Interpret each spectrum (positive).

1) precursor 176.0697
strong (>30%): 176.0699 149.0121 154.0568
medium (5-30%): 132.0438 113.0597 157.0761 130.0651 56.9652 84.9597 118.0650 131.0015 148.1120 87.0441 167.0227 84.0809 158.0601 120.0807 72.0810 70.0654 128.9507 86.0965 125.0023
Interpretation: Tentative composition C10H10NO2+. A better scan would help confirm this. Elutes at 60 s.

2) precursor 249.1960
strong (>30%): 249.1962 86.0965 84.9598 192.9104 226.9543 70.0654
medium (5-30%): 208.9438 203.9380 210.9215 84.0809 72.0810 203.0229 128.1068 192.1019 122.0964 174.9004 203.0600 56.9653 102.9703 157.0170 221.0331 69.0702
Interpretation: Small ions: 128.1068 C7H14NO+, 122.0964 C8H12N+, 86.0965 C5H12N+, 84.0809 C5H10N+, 72.0810 C4H10N+, 70.0654 C4H8N+, 69.0702 C5H9+. Often a marker: 86.0965 (leucine or isoleucine immonium), 84.0809 (lysine or pipecolate immonium), 70.0654 (proline immonium); isomers are possible. Elutes at 104 s.

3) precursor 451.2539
strong (>30%): 147.1127 [C6H15N2O2+] 130.0862 [C6H12NO2+] 84.0808 [C5H10N+]
medium (5-30%): 164.0705 [C9H10NO2+] 182.0811 [C9H12NO3+] 70.0654 [C4H8N+]
weak (<5%): 129.1021 [C6H13N2O+]
Interpretation: Tentative composition C22H35N4O6+. Confidence 0.57. Elutes at 142 s.

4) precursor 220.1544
strong (>30%): 90.9766 87.0441 [C4H7O2+] 72.0810 [C4H10N+] 84.9597 86.0964 [C5H12N+]
medium (5-30%): 84.0808 [C5H10N+] 175.0865 70.0653 [C4H8N+] 56.9652 137.0460 136.0757 [C8H10NO+ (loss of C2H12O3)] 84.0446 [C4H6NO+] 60.0448 [C2H6NO+] 158.0600 173.1367 146.0600 174.9842 102.9701 175.0281 73.0843 120.0808 [C8H10N+] 149.0121
Interpretation: Likely formula C10H21NO4 ([M+H]+, ion C10H22NO4+). Confidence 0.83. Elutes at 62 s.
Possible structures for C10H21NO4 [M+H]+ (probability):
- Miglustat, CCCCN1CC(O)C(O)C(O)C1CO, p=18%
- not listed, p=82%

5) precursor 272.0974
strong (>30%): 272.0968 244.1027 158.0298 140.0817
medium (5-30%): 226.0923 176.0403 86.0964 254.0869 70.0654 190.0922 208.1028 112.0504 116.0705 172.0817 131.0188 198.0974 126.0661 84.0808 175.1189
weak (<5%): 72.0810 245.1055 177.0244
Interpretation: Precursor loses H2O to 254.0869, CO to 244.1027, CH2O2 to 226.0923, C2H2O3 to 198.0974. Small ions: 140.0817 C6H10N3O+, 126.0661 C5H8N3O+, 112.0504 C4H6N3O+, 72.0810 C4H10N+, 70.0654 C4H8N+. Often a marker: 70.0654 (proline immonium); isomers are possible. Elutes at 24 s.

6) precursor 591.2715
strong (>30%): 305.0839 591.2751 [C24H44N2NaO13+ precursor]
medium (5-30%): 86.0964 [C5H12N+] 203.0521 [C6H12NaO6+] 245.0635 [C8H14NaO7+] 309.1786 [C14H26N2NaO4+]
Interpretation: Tentative composition C24H44N2NaO13+. Confidence 0.51. Elutes at 116 s.

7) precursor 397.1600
strong (>30%): 235.1441 [C13H19N2O2+] 124.0756 [C7H10NO+] 279.1335 [C14H19N2O4+] 112.0756 [C6H10NO+] 110.0600 [C6H8NO+] 126.0549 [C6H8NO2+] 89.0597 [C4H9O2+] 70.0654 [C4H8N+] 337.1392 [C16H21N2O6+ (loss of C2H4O2)] 217.1337 [C13H17N2O+]
medium (5-30%): 319.1286 [C16H19N2O5+ (loss of C2H6O3)] 133.0859 86.0965 [C5H12N+] 168.0656 [C8H10NO3+] 291.1332 [C15H19N2O4+] 84.0808 [C5H10N+] 218.1178 [C13H16NO2+] 177.1122 [C8H17O4+] 176.1068 [C11H14NO+] 101.0233 [C4H5O3+] 87.0441 [C4H7O2+] 73.0287 [C3H5O2+]
Interpretation: Tentative composition C18H25N2O8+. Confidence 0.59. Elutes at 180 s.

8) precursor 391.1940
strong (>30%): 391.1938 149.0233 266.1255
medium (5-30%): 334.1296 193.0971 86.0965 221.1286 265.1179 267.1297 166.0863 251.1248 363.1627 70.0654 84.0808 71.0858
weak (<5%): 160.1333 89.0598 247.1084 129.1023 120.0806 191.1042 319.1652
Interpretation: Precursor loses C2H4 to 363.1627. Small ions: 160.1333 C8H18NO2+, 129.1023 C6H13N2O+, 120.0806 C8H10N+, 89.0598 C4H9O2+, 86.0965 C5H12N+, 84.0808 C5H10N+, 71.0858 C5H11+, 70.0654 C4H8N+. Often a marker: 86.0965 (leucine or isoleucine immonium), 84.0808 (lysine or pipecolate immonium), 70.0654 (proline immonium); isomers are possible. Elutes at 181 s.

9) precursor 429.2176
strong (>30%): 429.2203 [C18H34N2NaO8+ precursor]
medium (5-30%): 70.0654 [C4H8N+] 267.1679 [C12H24N2NaO3+] 229.1545 [C11H21N2O3+] 164.0708 [C9H10NO2+] 287.1387 [C16H19N2O3+] 309.1776 [C14H26N2NaO4+] 316.1359 [C12H23NNaO7+] 182.0813 [C9H12NO3+] 305.1492 [C16H21N2O4+] 196.0944 [C8H15NNaO3+] 86.0965 [C5H12N+] 270.1311 [C11H21NNaO5+] 393.1997 154.0840 [C6H13NNaO2+] 143.0316 [C4H8NaO4+] 215.1389 [C10H19N2O3+] 84.0809 [C5H10N+] 217.1183 [C9H17N2O4+] 72.0810 [C4H10N+] 208.0946 [C9H15NNaO3+] 245.1288
Interpretation: Likely formula C18H34N2O8 ([M+Na]+, ion C18H34N2NaO8+). Confidence 0.75. Elutes at 116 s.

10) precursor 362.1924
strong (>30%): 86.0965 [C5H12N+] 215.1392 [C10H19N2O3+] 175.1441 [C8H19N2O2+] 120.0655 [C4H10NO3+] 203.1025 [C8H15N2O4+]
medium (5-30%): 74.0603 [C3H8NO+] 231.0976 [C9H15N2O5+] 102.0549 [C4H8NO2+] 132.1019 [C6H14NO2+] 140.0705 [C7H10NO2+] 197.1283 [C10H17N2O2+] 305.1566 243.1338 [C11H19N2O4+] 84.0444 [C4H6NO+] 129.1022 [C6H13N2O+] 84.0808 [C5H10N+] 185.0919 [C8H13N2O3+] 187.1442 [C9H19N2O2+] 326.1714 [C15H24N3O5+ (loss of 2 H2O)] 168.0656 [C8H10NO3+] 200.1279 [C10H18NO3+] 130.0862 [C6H12NO2+]
Interpretation: [M+H]+ of C15H27N3O7; a weak lead is Leu-Thr-Glu, CC(C)CC(N)C(=O)NC(C(=O)NC(CCC(=O)O)C(=O)O)C(C)O or something close to it. Confidence 0.51. Elutes at 36 s.
Possible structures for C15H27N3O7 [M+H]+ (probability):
- Leu-Glu-Thr, CC(C)CC(N)C(=O)NC(CCC(=O)O)C(=O)NC(C(=O)O)C(C)O, p=9%
- Ile-Glu-Thr, CCC(C)C(N)C(=O)NC(CCC(=O)O)C(=O)NC(C(=O)O)C(C)O, p=5%
- Leu-Thr-Glu, CC(C)CC(N)C(=O)NC(C(=O)NC(CCC(=O)O)C(=O)O)C(C)O, p=4%
- not listed, p=82%

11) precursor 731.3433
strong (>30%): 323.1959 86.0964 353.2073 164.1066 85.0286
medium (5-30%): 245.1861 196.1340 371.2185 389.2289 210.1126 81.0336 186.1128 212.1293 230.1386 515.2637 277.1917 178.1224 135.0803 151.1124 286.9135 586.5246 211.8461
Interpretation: Small ions: 151.1124 C10H15O+, 135.0803 C9H11O+, 86.0964 C5H12N+, 85.0286 C4H5O2+, 81.0336 C5H5O+. Often a marker: 86.0964 (leucine or isoleucine immonium); isomers are possible. Elutes at 109 s.

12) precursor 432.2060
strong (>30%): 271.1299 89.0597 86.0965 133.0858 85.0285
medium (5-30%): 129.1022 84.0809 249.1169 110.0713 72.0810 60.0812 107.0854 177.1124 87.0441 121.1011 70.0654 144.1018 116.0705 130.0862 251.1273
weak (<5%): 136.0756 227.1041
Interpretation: Small ions: 144.1018 C7H14NO2+, 130.0862 C6H12NO2+, 129.1022 C6H13N2O+, 121.1011 C9H13+, 116.0705 C5H10NO2+, 110.0713 C5H8N3+, 107.0854 C8H11+, 89.0597 C4H9O2+, 87.0441 C4H7O2+, 86.0965 C5H12N+, 85.0285 C4H5O2+, 84.0809 C5H10N+, 72.0810 C4H10N+, 70.0654 C4H8N+, 60.0812 C3H10N+. Often a marker: 89.0597 (polyethylene glycol unit), 86.0965 (leucine or isoleucine immonium), 85.0285 (the acylcarnitine marker); isomers are possible. Elutes at 171 s.

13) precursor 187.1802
strong (>30%): 86.0965 [C5H12N+] 146.0600 187.1803 [C10H23N2O+ precursor] 170.1539 [C10H20NO+ (loss of NH3)]
medium (5-30%): 84.9597 118.0650 144.0807 145.1335 [C7H17N2O+ (loss of C3H6)] 84.0808 [C5H10N+] 128.1069 [C7H14NO+ (loss of C3H9N)] 103.1229 [C5H15N2+ (loss of C5H8O)] 85.0648 [C5H9O+] 126.0549 114.0913 [C6H12NO+ (loss of C4H11N)] 57.0703 [C4H9+] 175.9553 69.0701 [C5H9+] 146.0809
weak (<5%): 84.0444 [C4H6NO+] 72.0810 [C4H10N+]
Interpretation: Likely formula C10H22N2O ([M+H]+, ion C10H23N2O+). Confidence 0.85. Elutes at 70 s.

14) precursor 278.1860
strong (>30%): 153.1023 [C8H13N2O+] 278.1852 [C15H24N3O2+ precursor] 84.0809 [C5H10N+] 86.0965 [C5H12N+] 213.9226 72.0810 [C4H10N+] 70.0655 [C4H8N+] 250.0386 268.0486 154.1106 204.0436 84.9597 206.0488 274.0594
medium (5-30%): 233.0706 110.0839 174.1487 [C9H20NO2+] 56.9652 251.0801 140.1074 [C8H14NO+] 232.9275 129.1021 [C6H13N2O+]
Interpretation: Tentative composition C15H24N3O2+. Confidence 0.81. Elutes at 109 s.

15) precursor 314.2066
strong (>30%): 314.2068 [C15H28N3O4+ precursor] 110.0712 [C5H8N3+] 268.2017 [C14H26N3O2+ (loss of CH2O2)]
medium (5-30%): 86.0964 [C5H12N+] 156.0769 [C6H10N3O2+] 103.0389 [C4H7O3+] 89.0597 84.0809 [C5H10N+] 149.0597 [C9H9O2+] 70.0654 [C4H8N+] 133.0858 95.0604 [C5H7N2+] 87.0440 [C4H7O2+] 112.0871 [C5H10N3+] 72.0810 [C4H10N+]
weak (<5%): 131.0706 [C6H11O3+] 197.1283 [C10H17N2O2+] 132.1020 [C6H14NO2+] 297.1537 270.2170 [C14H28N3O2+ (loss of CO2)] 114.0910 [C6H12NO+] 252.1015
Interpretation: Likely formula C15H27N3O4 ([M+H]+, ion C15H28N3O4+). Confidence 0.84. Elutes at 107 s.

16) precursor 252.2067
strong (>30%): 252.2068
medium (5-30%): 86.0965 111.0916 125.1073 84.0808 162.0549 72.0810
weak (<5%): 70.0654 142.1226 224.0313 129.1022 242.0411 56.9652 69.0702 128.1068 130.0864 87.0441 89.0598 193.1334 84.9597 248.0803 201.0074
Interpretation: Precursor loses C3H9N to 193.1334. Small ions: 142.1226 C8H16NO+, 129.1022 C6H13N2O+, 128.1068 C7H14NO+, 125.1073 C7H13N2+, 111.0916 C6H11N2+, 86.0965 C5H12N+, 84.0808 C5H10N+, 72.0810 C4H10N+, 70.0654 C4H8N+, 69.0702 C5H9+. Often a marker: 86.0965 (leucine or isoleucine immonium), 84.0808 (lysine or pipecolate immonium), 70.0654 (proline immonium); isomers are possible. Ranked ion formulas (unconfirmed): C14H26N3O+ 0.19. Elutes at 137 s.

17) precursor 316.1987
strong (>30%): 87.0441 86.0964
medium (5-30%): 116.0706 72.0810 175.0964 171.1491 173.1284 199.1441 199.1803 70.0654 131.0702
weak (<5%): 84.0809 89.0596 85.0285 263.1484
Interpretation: Small ions: 173.1284 C8H17N2O2+, 171.1491 C9H19N2O+, 116.0706 C5H10NO2+, 87.0441 C4H7O2+, 86.0964 C5H12N+, 72.0810 C4H10N+, 70.0654 C4H8N+. Often a marker: 86.0964 (leucine or isoleucine immonium); isomers are possible. Elutes at 105 s.

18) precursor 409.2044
strong (>30%): 409.2048 [C17H30N4NaO6+ precursor] 136.0757 [C8H10NO+] 116.0704 [C5H10NO2+]
medium (5-30%): 72.0810 [C4H10N+] 188.0703 [C11H10NO2+] 86.0965 [C5H12N+] 120.0807 [C8H10N+] 84.0809 [C5H10N+] 70.0653 [C4H8N+] 201.1229 [C9H17N2O3+] 213.1228 [C10H17N2O3+] 182.0811 [C9H12NO3+] 129.1020 [C6H13N2O+] 223.1417 [C10H20N2NaO2+] 84.0444 [C4H6NO+] 265.1183 [C13H17N2O4+] 171.1377 [C10H19O2+] 247.1076 165.0545 [C9H9O3+] 102.0547 [C4H8NO2+] 183.1128 [C9H15N2O2+] 166.0853 [C9H12NO2+]
Interpretation: Tentative composition C17H30N4NaO6+. This ion alone may not settle the call. Confidence 0.66. Elutes at 63 s.

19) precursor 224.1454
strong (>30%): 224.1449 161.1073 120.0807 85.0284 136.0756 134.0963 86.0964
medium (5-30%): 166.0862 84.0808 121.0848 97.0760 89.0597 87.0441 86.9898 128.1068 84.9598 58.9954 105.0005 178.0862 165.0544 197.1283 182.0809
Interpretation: Small ions: 134.0963 C9H12N+, 120.0807 C8H10N+, 86.0964 C5H12N+, 84.0808 C5H10N+. Often a marker: 120.0807 (phenylalanine immonium), 86.0964 (leucine or isoleucine immonium), 84.0808 (lysine or pipecolate immonium); isomers are possible. Elutes at 65 s.

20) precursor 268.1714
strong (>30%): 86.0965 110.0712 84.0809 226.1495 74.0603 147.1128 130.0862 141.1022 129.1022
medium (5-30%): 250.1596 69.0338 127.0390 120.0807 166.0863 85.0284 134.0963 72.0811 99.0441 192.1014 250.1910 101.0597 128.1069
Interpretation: Small ions: 134.0963 C9H12N+, 128.1069 C7H14NO+, 120.0807 C8H10N+, 86.0965 C5H12N+, 84.0809 C5H10N+, 74.0603 C3H8NO+, 72.0811 C4H10N+, 69.0338 C4H5O+. Often a marker: 120.0807 (phenylalanine immonium), 86.0965 (leucine or isoleucine immonium), 84.0809 (lysine or pipecolate immonium); isomers are possible. Elutes at 60 s.

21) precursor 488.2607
strong (>30%): 230.1387 [C11H20NO4+] 213.1232 [C10H17N2O3+] 309.1805 [C16H25N2O4+] 404.2180 [C21H30N3O5+ (loss of CH8O4)] 70.0654 [C4H8N+] 261.1595 [C15H21N2O2+] 452.2388 [C22H34N3O7+ (loss of 2 H2O)] 212.1276 [C11H18NO3+]
medium (5-30%): 164.1068 [C10H14NO+] 194.1174 [C11H16NO2+] 86.0964 [C5H12N+] 434.2297 [C22H32N3O6+ (loss of 3 H2O)] 291.1686 393.2091 116.0703 [C5H10NO2+] 73.0287 [C3H5O2+] 428.8547 72.0811 [C4H10N+] 89.0597 [C4H9O2+] 229.1551 [C11H21N2O3+] 289.1542 337.1755 [C17H25N2O5+]
Interpretation: Likely formula C22H37N3O9 ([M+H]+, ion C22H38N3O9+). Confidence 0.82. Elutes at 97 s.
Possible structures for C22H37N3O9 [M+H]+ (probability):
- CC(C)CC(NCC(=O)C(O)C(O)C(O)CO)C(=O)N1CCCC1C(=O)N1CCCC1C(=O)O (in silico), p=9%
- CCC(C)C(NCC(=O)C(O)C(O)C(O)CO)C(=O)N1CCCC1C(=O)N1CCCC1C(=O)O (in silico), p=5%
- not listed, p=86%

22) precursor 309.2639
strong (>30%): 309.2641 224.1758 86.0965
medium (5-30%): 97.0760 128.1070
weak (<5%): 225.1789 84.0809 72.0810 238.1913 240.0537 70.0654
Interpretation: Small ions: 128.1070 C7H14NO+, 97.0760 C5H9N2+, 86.0965 C5H12N+, 84.0809 C5H10N+. Often a marker: 86.0965 (leucine or isoleucine immonium); isomers are possible. Ranked ion formulas (unconfirmed): C17H33N4O+ 0.18. Elutes at 135 s.

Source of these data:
Organism or sample type: Homo sapiens
Acquired on: Q Exactive
Study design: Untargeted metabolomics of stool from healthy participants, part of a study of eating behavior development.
Clinical group: healthy
Extract: ethanol-water (9:1)
Method: C18 RP-UHPLC, Q Exactive, positive mode
Material: stool
Title: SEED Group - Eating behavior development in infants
Keywords: Metabolomics
